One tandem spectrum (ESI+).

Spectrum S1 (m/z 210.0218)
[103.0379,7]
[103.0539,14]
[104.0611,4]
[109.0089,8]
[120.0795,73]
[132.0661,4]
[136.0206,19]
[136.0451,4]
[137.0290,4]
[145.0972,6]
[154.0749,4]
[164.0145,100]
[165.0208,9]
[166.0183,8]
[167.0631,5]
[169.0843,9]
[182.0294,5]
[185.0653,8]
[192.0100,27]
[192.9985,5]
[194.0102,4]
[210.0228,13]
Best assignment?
Ion C9H8NO3S+, likely [M+H]+ of C9H7NO3S; structure open. tR 2.6 min.
Peaks:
  210.0228 precursor
  192.0100 C9H6NO2S+ (H2O lost)
  164.0145 C8H6NOS+ (CH2O2 lost)
  136.0206 C7H6NS+ (C2H2O3 lost)
  109.0089 C6H5S+ (C3H3NO3 lost)
  103.0539 C8H7+ (CHNO3S lost)

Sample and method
Source given for the study: animalia
Mass spectrometer: maXis
Preparation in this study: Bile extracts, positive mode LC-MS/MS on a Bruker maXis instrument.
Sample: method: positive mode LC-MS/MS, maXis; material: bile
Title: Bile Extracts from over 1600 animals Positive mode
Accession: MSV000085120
